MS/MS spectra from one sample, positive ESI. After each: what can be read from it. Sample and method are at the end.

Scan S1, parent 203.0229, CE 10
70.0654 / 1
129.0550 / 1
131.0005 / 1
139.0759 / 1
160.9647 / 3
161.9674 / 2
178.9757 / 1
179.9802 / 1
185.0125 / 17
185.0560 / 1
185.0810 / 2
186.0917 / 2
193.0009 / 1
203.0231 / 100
Tentative formulas, best first: C4H13O5P2+ (20% of fragment height). Mass differences fit H2O to 185.0125. By mass alone: 70.0654 C4H8N+.

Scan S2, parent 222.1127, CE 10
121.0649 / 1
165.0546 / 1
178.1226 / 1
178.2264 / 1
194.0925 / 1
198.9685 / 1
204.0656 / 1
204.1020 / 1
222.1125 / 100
Ion C12H16NO3+, likely [M+H]+ of C12H15NO3; structure open.

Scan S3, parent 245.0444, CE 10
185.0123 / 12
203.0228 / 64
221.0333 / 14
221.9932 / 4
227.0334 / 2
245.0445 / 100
Likely metal adduct ion. Estimated probability 0.74.

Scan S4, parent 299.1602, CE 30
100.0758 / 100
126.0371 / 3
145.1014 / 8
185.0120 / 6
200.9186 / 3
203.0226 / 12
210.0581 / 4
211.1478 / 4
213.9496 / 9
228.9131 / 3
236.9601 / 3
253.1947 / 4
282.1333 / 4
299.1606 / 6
Tentative formulas, best first: C14H23N2O5+ (35% of fragment height). The first would be C14H22N2O5 as [M+H]+. Under C14H23N2O5+: fragment formulas: 282.1333 C14H20NO5+, 145.1014 C11H13+, 100.0758 C5H10NO+.

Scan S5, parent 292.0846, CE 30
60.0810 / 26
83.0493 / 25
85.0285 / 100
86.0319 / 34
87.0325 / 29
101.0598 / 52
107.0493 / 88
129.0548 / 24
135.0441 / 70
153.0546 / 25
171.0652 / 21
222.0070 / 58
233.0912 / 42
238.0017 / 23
Tentative formulas, best first: C14H15ClN3O2+ (57% of fragment height); C11H18NO6S+ (73% of fragment height). By mass alone: 171.0652 C8H11O4+, 153.0546 C8H9O3+, 129.0548 C6H9O3+, 107.0493 C7H7O+, 101.0598 C5H9O2+, 85.0285 C4H5O2+, 83.0493 C5H7O+, 60.0810 C3H10N+. Commonly read as 85.0285 (the acylcarnitine marker), though other structures fit.

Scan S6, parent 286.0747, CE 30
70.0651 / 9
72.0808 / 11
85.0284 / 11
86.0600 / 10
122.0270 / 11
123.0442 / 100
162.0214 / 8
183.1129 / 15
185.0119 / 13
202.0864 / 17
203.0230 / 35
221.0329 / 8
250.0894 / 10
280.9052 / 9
Ion C12H16NO5S+, likely [M+H]+ of C12H15NO5S; structure open. Estimated probability 0.82.
Assigned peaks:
- m/z 202.0864 C12H12NO2+
- m/z 162.0214 C5H8NO3S+
- m/z 123.0442 C7H7O2+
- m/z 122.0270 C3H8NO2S+
- m/z 86.0600 C4H8NO+
- m/z 85.0284 C4H5O2+
- m/z 72.0808 C4H10N+
- m/z 70.0651 C4H8N+

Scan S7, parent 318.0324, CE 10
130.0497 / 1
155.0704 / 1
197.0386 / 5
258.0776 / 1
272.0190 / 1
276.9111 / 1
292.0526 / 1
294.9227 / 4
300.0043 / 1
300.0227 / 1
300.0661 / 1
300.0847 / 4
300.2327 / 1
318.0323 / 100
Mass differences fit H2O to 300.0227.

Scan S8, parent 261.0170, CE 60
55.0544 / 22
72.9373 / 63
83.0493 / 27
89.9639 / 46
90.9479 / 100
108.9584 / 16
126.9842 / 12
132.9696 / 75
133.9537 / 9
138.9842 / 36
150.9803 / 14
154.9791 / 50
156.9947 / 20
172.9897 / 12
Reads as iron adduct ion (FeC7H13N2O5+). Estimated probability 0.91.

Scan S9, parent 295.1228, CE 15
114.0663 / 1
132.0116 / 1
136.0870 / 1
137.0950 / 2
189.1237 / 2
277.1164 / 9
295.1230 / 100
By mass alone: 136.0870 C7H10N3+, 114.0663 C4H8N3O+.

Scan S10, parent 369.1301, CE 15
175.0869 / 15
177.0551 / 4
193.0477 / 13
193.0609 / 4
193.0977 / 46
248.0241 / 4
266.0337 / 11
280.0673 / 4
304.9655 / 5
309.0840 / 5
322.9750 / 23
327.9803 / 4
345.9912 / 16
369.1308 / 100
Best ion formula, uncertain: C16H21N2O8+.

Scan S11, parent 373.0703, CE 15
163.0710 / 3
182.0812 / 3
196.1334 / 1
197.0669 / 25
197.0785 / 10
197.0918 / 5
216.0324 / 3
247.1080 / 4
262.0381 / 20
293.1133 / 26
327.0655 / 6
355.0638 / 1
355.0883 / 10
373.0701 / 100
Ion C14H17N2O8S+, likely [M+H]+ of C14H16N2O8S; structure open. Estimated probability 0.71.
Assigned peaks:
- m/z 373.0701 C14H17N2O8S+ (precursor)
- m/z 327.0655 C13H15N2O6S+
- m/z 293.1133 C14H17N2O5+
- m/z 262.0381 C9H12NO6S+
- m/z 247.1080 C13H15N2O3+
- m/z 216.0324 C8H10NO4S+
- m/z 197.0918 C9H13N2O3+
- m/z 197.0669 C6H13O7+
- m/z 182.0812 C9H12NO3+
- m/z 163.0710 C5H11N2O4+

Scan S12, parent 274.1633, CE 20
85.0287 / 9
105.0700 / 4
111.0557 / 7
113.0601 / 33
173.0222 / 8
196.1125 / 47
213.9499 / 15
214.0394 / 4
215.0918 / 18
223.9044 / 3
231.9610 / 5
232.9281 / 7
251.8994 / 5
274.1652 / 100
By mass alone: 113.0601 C6H9O2+, 111.0557 C5H7N2O+, 105.0700 C8H9+, 85.0287 C4H5O2+.

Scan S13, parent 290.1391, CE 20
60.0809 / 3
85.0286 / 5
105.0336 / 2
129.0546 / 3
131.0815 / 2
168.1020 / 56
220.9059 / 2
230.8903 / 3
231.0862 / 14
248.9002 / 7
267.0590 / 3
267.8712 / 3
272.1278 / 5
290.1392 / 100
[M+H]+ of C16H19NO4; best candidate, uncertain: Norcocaine, COC(=O)C1C2CCC(CC1OC(=O)c1ccccc1)N2. Likely class: Benzene and substituted derivatives. Estimated probability 0.56.
Structure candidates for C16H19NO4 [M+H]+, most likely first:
- Norcocaine, COC(=O)C1C2CCC(CC1OC(=O)c1ccccc1)N2, p=0.56
- Benzoylecgonine, CN1C2CCC1C(C(=O)O)C(OC(=O)c1ccccc1)C2, p=0.34
- other, p=0.10
Assigned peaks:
- m/z 290.1392 C16H20NO4+ (precursor)
- m/z 272.1278 C16H18NO3+
- m/z 168.1020 C9H14NO2+
- m/z 129.0546 C6H9O3+
- m/z 85.0286 C4H5O2+
- m/z 60.0809 C3H10N+

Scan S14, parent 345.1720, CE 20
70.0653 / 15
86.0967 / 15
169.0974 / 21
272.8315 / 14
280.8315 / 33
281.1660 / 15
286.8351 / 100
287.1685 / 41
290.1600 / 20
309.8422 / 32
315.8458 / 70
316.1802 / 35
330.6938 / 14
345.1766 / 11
By mass alone: 86.0967 C5H12N+, 70.0653 C4H8N+. Commonly read as 86.0967 (leucine or isoleucine immonium), 70.0653 (proline immonium), though other structures fit.

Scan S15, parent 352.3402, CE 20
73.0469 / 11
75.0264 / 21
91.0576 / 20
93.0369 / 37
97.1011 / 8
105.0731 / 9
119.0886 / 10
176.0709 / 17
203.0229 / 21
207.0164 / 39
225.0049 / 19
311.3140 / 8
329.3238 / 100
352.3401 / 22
By mass alone: 97.1011 C7H13+.

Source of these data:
Study organism: Homo sapiens
Title: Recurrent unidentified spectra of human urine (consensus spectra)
